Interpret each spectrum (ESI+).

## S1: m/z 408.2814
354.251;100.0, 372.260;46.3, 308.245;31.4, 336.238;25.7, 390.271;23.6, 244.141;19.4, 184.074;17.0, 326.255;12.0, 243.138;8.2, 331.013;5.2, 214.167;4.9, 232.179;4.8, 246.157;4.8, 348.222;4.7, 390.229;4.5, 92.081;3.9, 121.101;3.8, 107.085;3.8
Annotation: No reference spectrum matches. No formula scored well. Losses from the precursor: H2O to 390.271, 2 H2O to 372.260, 3 H2O to 354.251. It comes off at 13.5 min.

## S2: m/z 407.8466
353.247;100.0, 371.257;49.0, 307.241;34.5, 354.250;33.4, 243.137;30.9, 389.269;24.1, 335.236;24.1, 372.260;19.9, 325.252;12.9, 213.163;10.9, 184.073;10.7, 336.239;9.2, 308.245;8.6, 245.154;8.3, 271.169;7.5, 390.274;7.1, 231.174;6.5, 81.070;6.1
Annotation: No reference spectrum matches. No formula scored well. Low-mass fragments fit 81.070 C6H9+. It comes off at 13.5 min.

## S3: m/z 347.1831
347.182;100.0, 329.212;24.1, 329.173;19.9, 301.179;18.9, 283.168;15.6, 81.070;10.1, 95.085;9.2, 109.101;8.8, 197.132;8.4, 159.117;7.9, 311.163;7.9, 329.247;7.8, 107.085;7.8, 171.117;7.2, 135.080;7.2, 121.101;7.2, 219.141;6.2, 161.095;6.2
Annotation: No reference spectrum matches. No formula scored well. Losses from the precursor: H2O to 329.173, 2 H2O to 311.163, CH2O2 to 301.179, CH2O2 + H2O to 283.168. Low-mass fragments fit 171.117 C13H15+, 161.095 C11H13O+, 159.117 C12H15+, 135.080 C9H11O+, 121.101 C9H13+, 109.101 C8H13+, 107.085 C8H11+, 95.085 C7H11+, 81.070 C6H9+. It comes off at 13.5 min.

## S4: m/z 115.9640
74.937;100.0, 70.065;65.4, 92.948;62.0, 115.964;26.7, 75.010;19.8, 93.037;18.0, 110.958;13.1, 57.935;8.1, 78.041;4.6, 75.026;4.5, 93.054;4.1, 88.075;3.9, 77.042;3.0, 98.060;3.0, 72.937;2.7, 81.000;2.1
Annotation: Reads as inorganic or metal-containing ion. (p = 0.80). It comes off at 13.5 min.

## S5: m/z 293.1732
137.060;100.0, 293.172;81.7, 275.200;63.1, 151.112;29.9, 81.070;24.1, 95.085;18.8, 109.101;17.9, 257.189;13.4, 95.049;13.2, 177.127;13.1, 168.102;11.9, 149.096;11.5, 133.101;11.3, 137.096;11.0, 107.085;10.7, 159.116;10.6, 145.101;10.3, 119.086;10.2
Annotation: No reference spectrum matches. No formula scored well. Low-mass fragments fit 159.116 C12H15+, 151.112 C10H15O+, 149.096 C10H13O+, 145.101 C11H13+, 137.096 C9H13O+, 137.060 C8H9O2+, 133.101 C10H13+, 119.086 C9H11+, 109.101 C8H13+, 107.085 C8H11+, 95.085 C7H11+, 95.049 C6H7O+, 81.070 C6H9+. It comes off at 13.6 min.

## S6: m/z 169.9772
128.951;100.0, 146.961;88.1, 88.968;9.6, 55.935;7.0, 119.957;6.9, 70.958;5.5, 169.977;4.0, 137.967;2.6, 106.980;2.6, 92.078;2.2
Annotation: Reads as inorganic or metal-containing ion. (p = 0.80). It comes off at 13.6 min.

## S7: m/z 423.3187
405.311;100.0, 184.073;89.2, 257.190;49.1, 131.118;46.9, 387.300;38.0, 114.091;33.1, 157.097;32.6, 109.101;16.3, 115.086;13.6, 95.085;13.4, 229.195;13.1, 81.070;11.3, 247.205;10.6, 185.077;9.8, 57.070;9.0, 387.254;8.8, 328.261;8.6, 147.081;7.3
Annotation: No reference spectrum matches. No formula scored well. Low-mass fragments fit 157.097 C7H13N2O2+, 131.118 C6H15N2O+, 115.086 C5H11N2O+, 114.091 C6H12NO+, 109.101 C8H13+, 95.085 C7H11+, 81.070 C6H9+, 57.070 C4H9+. It comes off at 13.6 min.

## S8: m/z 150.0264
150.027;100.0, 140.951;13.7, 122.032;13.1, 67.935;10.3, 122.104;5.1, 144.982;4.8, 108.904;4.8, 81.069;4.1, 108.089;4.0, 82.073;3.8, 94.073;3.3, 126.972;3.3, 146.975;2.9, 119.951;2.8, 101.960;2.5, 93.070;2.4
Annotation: Tentative composition C8H5O3+. The selected precursor is its M+1 isotope peak. It comes off at 13.6 min.

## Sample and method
Species: Homo sapiens
Method: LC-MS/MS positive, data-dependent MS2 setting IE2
Material: stool
Extract: wet
Treatment: omnivore diet
Data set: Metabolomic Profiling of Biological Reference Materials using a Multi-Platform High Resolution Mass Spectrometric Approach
Tags: Metabolomics, Biofluid
